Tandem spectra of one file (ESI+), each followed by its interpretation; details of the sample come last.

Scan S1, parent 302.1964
(84.0811 14) "C5H10N+ tetrahydropyridinium (piperidine type)"; (102.0911 7) "C5H12NO+"; (145.0496 20) "C6H9O4+ (*CCOC(=O)CCC(=O)O)"; (146.0918 7); (150.0521 7); (162.0761 22) "C6H12NO4+"; (202.1075 83) "C9H16NO4+"; (203.1107 7); (274.1221 12); (302.1960 100) "C15H28NO5+ (precursor)"
Interpretation: [M+H]+ of C15H27NO5, probably CC1(C)CC(O)CC(C)(C)N1CCOC(=O)CCC(=O)O. Confidence 0.71. tR 0.5 min.
Possible structures for C15H27NO5 [M+H]+ (probability): 0.71 CC1(C)CC(O)CC(C)(C)N1CCOC(=O)CCC(=O)O; 0.29 not listed

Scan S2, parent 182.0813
(87.0443 84) "C4H7O2+ (C5H5NO lost)"; (96.0445 93) "C5H6NO+ (C4H6O2 lost)"; (119.0493 25) "C8H7O+ (CH5NO2 lost)"; (123.0442 38) "C7H7O2+ (C2H5NO lost)"; (136.0759 100) "C8H10NO+ tyrosine immonium"; (147.0442 18) "C9H7O2+ (H2O + NH3 lost)"; (158.9723 12); (164.0706 10) "C9H10NO2+ (H2O lost)"; (165.0547 32) "C9H9O3+ (NH3 lost)"; (182.0809 77) "C9H12NO3+ (precursor)"
Interpretation: [M+H]+ of C9H11NO3, probably Tyrosine, NC(Cc1ccc(O)cc1)C(=O)O. Likely class: Carboxylic acids and derivatives. Confidence 0.90. tR 0.4 min.
Possible structures for C9H11NO3 [M+H]+ (probability): 0.90 Tyrosine, NC(Cc1ccc(O)cc1)C(=O)O; 0.10 not listed

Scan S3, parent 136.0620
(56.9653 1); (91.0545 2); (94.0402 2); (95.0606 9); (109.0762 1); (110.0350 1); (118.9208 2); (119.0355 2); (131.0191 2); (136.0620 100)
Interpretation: Composition C5H6N5+; not identified further. tR 0.3 min.

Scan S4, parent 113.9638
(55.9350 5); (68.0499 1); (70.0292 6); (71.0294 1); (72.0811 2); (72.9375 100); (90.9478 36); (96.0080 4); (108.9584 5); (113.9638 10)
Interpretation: Probably not a sample metabolite as such: iron adduct ion, FeC2H4NO+. Confidence 0.97. tR 0.4 min.

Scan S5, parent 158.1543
(58.0657 29) "C3H8N+"; (70.0656 8) "C4H8N+ (C5H12O lost)"; (85.0652 3) "C5H9O+ (C4H11N lost)"; (98.0967 5) "C6H12N+ (C3H8O lost)"; (102.0915 5) "C5H12NO+ (C4H8 lost)"; (112.0759 4); (113.0711 5); (123.1171 5) "C9H15+ (H2O + NH3 lost)"; (131.0189 4); (158.1543 100) "C9H20NO+ (precursor)"
Interpretation: [M+H]+ of C9H19NO; best candidate, uncertain: 2,2,6,6-Tetramethyl-4-piperidinol, CC1(C)CC(O)CC(C)(C)N1. Confidence 0.64. tR 0.3 min.
Possible structures for C9H19NO [M+H]+ (probability): 0.64 2,2,6,6-Tetramethyl-4-piperidinol, CC1(C)CC(O)CC(C)(C)N1; 0.36 not listed

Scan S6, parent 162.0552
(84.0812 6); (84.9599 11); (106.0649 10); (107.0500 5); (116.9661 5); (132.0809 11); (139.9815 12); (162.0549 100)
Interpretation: Ion formula probably C9H8NO2+. tR 0.6 min.

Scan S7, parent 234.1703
(99.0806 24) "C6H11O+"; (101.0598 28) "C5H9O2+"; (118.0864 43) "C5H12NO2+"; (154.9418 30); (162.1028 25); (172.9525 77); (193.9301 22); (198.1488 27) "C11H20NO2+ (2 H2O lost)"; (216.1593 50) "C11H22NO3+ (H2O lost)"; (234.1702 100) "C11H24NO4+ (precursor)"
Interpretation: C11H24NO4+; most likely C11H23NO4 as [M+H]+. No structure assigned. Confidence 0.72. tR 0.4 min.

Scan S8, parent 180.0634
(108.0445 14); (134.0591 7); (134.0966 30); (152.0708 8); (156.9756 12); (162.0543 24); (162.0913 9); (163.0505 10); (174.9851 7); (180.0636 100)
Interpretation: Composition C7H11NNaO3+; not identified further. This ion alone may not settle the call. tR 0.5 min.

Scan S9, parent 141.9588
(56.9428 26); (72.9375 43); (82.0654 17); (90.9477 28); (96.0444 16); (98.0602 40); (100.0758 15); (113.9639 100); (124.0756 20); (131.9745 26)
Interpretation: Probably not a sample metabolite as such: iron adduct ion, FeC3H4NO2+. This scan alone may not settle the call. Confidence 0.94. tR 0.4 min.

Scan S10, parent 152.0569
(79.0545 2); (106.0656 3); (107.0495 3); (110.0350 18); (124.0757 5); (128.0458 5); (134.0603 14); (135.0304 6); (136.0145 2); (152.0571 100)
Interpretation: Composition C5H6N5O+; not identified further. tR 0.5 min.

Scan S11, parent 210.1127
(55.0548 25) "C4H7+"; (83.0494 8) "C5H7O+"; (101.0599 36) "C5H9O2+"; (110.0602 75) "C6H8NO+"; (150.0552 13) "C8H8NO2+ (C3H8O lost)"; (152.0708 11) "C8H10NO2+ (C3H6O lost)"; (164.1070 10) "C10H14NO+ (CH2O2 lost)"; (187.9167 9); (192.0648 10); (210.1126 100) "C11H16NO3+ (precursor)"
Interpretation: C11H16NO3+; most likely C11H15NO3 as [M+H]+. No structure assigned. Confidence 0.73. tR 0.5 min.

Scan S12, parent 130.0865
(56.0501 4); (60.0562 7); (70.0656 54) "C4H8N+ (C2H4O2 lost)"; (72.0812 16) "C4H10N+ (C2H2O2 lost)"; (84.0447 80) "C4H6NO+ (C2H6O lost)"; (84.0810 100) "C5H10N+ (CH2O2 lost)"; (102.0220 5); (107.0011 4); (114.1028 4); (130.0865 53) "C6H12NO2+ (precursor)"
Interpretation: [M+H]+ of C6H11NO2; best candidate, uncertain: Pipecolic acid, O=C(O)C1CCCCN1. Likely class: Carboxylic acids and derivatives. Confidence 0.67. tR 0.3 min.
Possible structures for C6H11NO2 [M+H]+ (probability): 0.67 Pipecolic acid, O=C(O)C1CCCCN1; 0.33 not listed

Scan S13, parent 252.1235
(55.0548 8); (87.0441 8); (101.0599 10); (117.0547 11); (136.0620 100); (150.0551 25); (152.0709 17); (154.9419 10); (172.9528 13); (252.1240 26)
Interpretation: Ion formula probably C13H18NO4+. This scan alone may not settle the call. Much of the strong signal is not assigned to this ion. tR 0.4 min.

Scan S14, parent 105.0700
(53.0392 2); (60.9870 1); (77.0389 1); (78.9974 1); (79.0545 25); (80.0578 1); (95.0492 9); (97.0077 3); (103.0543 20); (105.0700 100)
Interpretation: Composition C8H9+; not identified further. tR 0.6 min.

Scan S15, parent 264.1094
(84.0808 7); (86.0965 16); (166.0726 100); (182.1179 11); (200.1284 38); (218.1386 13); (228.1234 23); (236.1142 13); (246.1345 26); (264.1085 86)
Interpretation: Composition C11H14N5O3+; not identified further. This scan alone may not settle the call. tR 0.4 min.

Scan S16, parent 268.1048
(55.0548 3); (87.0442 2); (101.0599 4); (110.0714 3); (136.0620 100) "C5H6N5+ protonated adenine"; (137.0652 2); (150.0552 57) "C8H8NO2+"; (151.0587 13); (168.0656 3); (268.1058 10) "C10H14N5O4+ (precursor)"
Interpretation: [M+H]+ of C10H13N5O4, probably Adenosine, Nc1ncnc2c1ncn2C1OC(CO)C(O)C1O. Likely class: Purine nucleosides. Confidence 0.76. tR 0.4 min.
Possible structures for C10H13N5O4 [M+H]+ (probability): 0.76 Adenosine, Nc1ncnc2c1ncn2C1OC(CO)C(O)C1O; 0.24 not listed

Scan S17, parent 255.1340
(87.0444 13) "C4H7O2+"; (101.0600 17) "C5H9O2+"; (137.0710 10) "C7H9N2O+"; (152.0704 9) "C8H10NO2+"; (154.9424 8); (155.0818 14) "C7H11N2O2+"; (169.0976 18) "C8H13N2O2+ (C4H6O2 lost)"; (182.0405 13); (237.1240 10) "C12H17N2O3+ (H2O lost)"; (255.1350 100) "C12H19N2O4+ (precursor)"
Interpretation: Ion formula probably C12H19N2O4+. Confidence 0.65. tR 0.4 min.

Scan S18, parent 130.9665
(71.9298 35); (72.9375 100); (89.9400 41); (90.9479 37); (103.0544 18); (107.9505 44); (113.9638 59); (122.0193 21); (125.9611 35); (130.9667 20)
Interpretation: Probably not a sample metabolite as such: iron adduct ion, FeC2H5NO2+. Confidence 0.97. tR 0.6 min.

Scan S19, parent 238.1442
(55.0547 21) "C4H7+"; (83.0492 8) "C5H7O+"; (87.0447 6) "C4H7O2+"; (101.0599 29) "C5H9O2+"; (108.0444 6) "C6H6NO+"; (120.0810 31) "C8H10N+"; (138.0915 49) "C8H12NO+"; (179.0698 12) "C10H11O3+ (C3H9N lost)"; (220.0970 7); (238.1442 100) "C13H20NO3+ (precursor)"
Interpretation: C13H20NO3+; most likely C13H19NO3 as [M+H]+. No structure assigned. Confidence 0.72. tR 0.5 min.
Possible structures for C13H19NO3 [M+H]+ (probability): 0.38 7-Angelylretronecine, CC=C(C)C(=O)OC1CCN2CC=C(CO)C12; 0.07 CC=C(C)C(=O)OCC1=CCN2CCC(O)C12; 0.06 CC=C(C)C(=O)OCC1=CCN2CC(O)CC12; 0.05 CC=C(C)C(=O)OC1CC2C(CO)=CCN2C1; 0.44 not listed

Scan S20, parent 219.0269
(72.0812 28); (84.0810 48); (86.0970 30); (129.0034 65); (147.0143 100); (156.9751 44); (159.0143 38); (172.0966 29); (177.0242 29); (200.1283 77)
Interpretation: Unassigned. tR 0.3 min.

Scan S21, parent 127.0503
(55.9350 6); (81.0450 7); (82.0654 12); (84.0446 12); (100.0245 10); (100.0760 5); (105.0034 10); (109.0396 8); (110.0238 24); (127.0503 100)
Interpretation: [M+H]+ of C5H6N2O2, probably Thymine, Cc1cnc(O)nc1O. tR 0.4 min.

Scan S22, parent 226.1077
(55.0548 33) "C4H7+"; (83.0494 16) "C5H7O+"; (87.0442 6) "C4H7O2+"; (101.0599 60) "C5H9O2+"; (108.0445 60) "C6H6NO+"; (126.0551 100) "C6H8NO2+"; (172.9525 9); (208.0610 9); (208.0962 11) "C11H14NO3+ (H2O lost)"; (226.1072 95) "C11H16NO4+ (precursor)"
Interpretation: C11H16NO4+; most likely C11H15NO4 as [M+H]+. No structure assigned. Confidence 0.84. tR 0.4 min.

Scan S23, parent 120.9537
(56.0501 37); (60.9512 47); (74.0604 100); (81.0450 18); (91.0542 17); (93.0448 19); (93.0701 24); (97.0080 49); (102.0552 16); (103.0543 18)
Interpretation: Not annotated. tR 0.3 min.

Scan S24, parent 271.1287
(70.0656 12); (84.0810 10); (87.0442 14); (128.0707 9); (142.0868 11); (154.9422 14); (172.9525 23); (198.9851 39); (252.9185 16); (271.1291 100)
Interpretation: Ion formula probably C12H19N2O5+. This scan alone may not settle the call. tR 0.3 min.

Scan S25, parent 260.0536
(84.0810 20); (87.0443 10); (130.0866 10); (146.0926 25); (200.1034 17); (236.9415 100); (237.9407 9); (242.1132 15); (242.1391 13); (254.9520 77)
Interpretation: By mass alone: 87.0443 C4H7O2+. tR 0.3 min.

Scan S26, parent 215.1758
(72.0811 21) "C4H10N+"; (86.0967 100) "C5H12N+"; (100.0758 10) "C5H10NO+"; (114.0916 20) "C6H12NO+"; (140.1432 28) "C9H18N+ (C2H5NO2 lost)"; (157.0262 10); (158.1540 15) "C9H20NO+ (C2H3NO lost)"; (190.0509 9); (199.1806 59); (200.1644 16)
Interpretation: Ion formula probably C11H23N2O2+. Confidence 0.86. tR 0.6 min.

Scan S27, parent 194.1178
(58.0657 16) "C3H8N+"; (84.9600 5); (89.0596 2); (107.0494 2); (113.9638 3); (135.0441 56) "C8H7O2+ (C3H9N lost)"; (136.0473 2); (170.9143 6); (188.9246 14); (194.1177 100) "C11H16NO2+ (precursor)"
Interpretation: [M]+ of C11H16NO2; best candidate, uncertain: (4-carboxyphenyl)methyl-trimethylazanium, C[N+](C)(C)Cc1ccc(C(=O)O)cc1. Confidence 0.66. tR 0.6 min.
Possible structures for C11H16NO2 [M]+ (probability): 0.66 (4-carboxyphenyl)methyl-trimethylazanium, C[N+](C)(C)Cc1ccc(C(=O)O)cc1; 0.03 (3-carboxyphenyl)methyl-trimethylazanium, C[N+](C)(C)Cc1cccc(C(=O)O)c1; 0.31 not listed

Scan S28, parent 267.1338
(55.0548 11) "C4H7+"; (83.0494 4) "C5H7O+"; (98.0602 5) "C5H8NO+"; (101.0599 15) "C5H9O2+"; (116.0709 7) "C5H10NO2+"; (120.0813 7) "C8H10N+"; (136.0620 28); (150.0553 100) "C8H8NO2+"; (167.0820 13) "C8H11N2O2+"; (267.1347 39) "C13H19N2O4+ (precursor)"
Interpretation: Ion formula probably C13H19N2O4+. This ion alone may not settle the call. Confidence 0.82. tR 0.4 min.

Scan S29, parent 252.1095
(55.0547 3); (99.0443 4); (101.0601 3); (117.0548 10) "C5H9O3+"; (136.0620 100) "C5H6N5+"; (137.0658 3); (150.0551 19) "C8H8NO2+"; (152.0708 7) "C8H10NO2+"; (154.9417 5); (172.9524 10)
Interpretation: [M+H]+ of C10H13N5O3; best candidate, uncertain: Deoxyadenosine, Nc1ncnc2c1ncn2C1CC(O)C(CO)O1. Confidence 0.53. tR 0.4 min.
Possible structures for C10H13N5O3 [M+H]+ (probability): 0.53 Deoxyadenosine, Nc1ncnc2c1ncn2C1CC(O)C(CO)O1; 0.05 5'-deoxyadenosine, CC1OC(n2cnc3c(N)ncnc32)C(O)C1O; 0.42 not listed

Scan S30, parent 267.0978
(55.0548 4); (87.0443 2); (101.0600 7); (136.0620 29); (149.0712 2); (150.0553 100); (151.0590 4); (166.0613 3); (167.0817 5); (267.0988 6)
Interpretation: Tentative formulas, best first: C12H15N2O5+ (score 0.76, explains 72%). If right, neutral C12H14N2O5, [M+H]+. If C12H15N2O5+: assigned ions: 167.0817 C8H11N2O2+, 150.0553 C8H8NO2+, 101.0600 C5H9O2+, 55.0548 C4H7+. tR 0.4 min.

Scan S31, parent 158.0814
(58.0658 7) "C3H8N+"; (69.0703 4) "C5H9+ (C2H3NO3 lost)"; (70.0654 4) "C4H8N+ (C3H4O3 lost)"; (84.0811 4) "C5H10N+ (C2H2O3 lost)"; (106.9923 4); (112.0759 28) "C6H10NO+ (CH2O2 lost)"; (112.1119 7); (125.0028 6); (140.0708 13) "C7H10NO2+ (H2O lost)"; (158.0814 100) "C7H12NO3+ (precursor)"
Interpretation: C7H12NO3+; most likely C7H11NO3 as [M+H]+. No structure assigned. Confidence 0.82. tR 0.4 min.

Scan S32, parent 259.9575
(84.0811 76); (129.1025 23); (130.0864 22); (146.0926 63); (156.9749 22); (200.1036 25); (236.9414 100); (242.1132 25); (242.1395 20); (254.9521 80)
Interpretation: Not annotated. tR 0.3 min.

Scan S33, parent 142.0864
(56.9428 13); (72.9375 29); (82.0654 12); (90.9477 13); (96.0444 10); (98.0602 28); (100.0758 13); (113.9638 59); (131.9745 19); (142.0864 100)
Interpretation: Composition C7H12NO2+; not identified further. tR 0.4 min.

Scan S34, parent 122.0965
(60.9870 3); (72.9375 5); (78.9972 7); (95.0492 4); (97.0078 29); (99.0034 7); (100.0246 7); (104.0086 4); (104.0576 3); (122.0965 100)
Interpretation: Composition C8H12N+; not identified further. This scan alone may not settle the call. tR 0.5 min.

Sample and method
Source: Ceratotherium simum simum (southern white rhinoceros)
Acquired on: Q Exactive
Study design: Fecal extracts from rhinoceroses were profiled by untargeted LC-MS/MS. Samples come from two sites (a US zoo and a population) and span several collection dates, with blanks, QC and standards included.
Sample metadata: sex: female; material: feces; setting: zoo; method: C18 reverse phase, positive ESI, Q Exactive; health: healthy; extract: methanol-water (1:1); latitude and longitude as deposited: 32.88 N, 117.23 W
Data set: SD Zoo - Rhino fecal samples 2019
MassIVE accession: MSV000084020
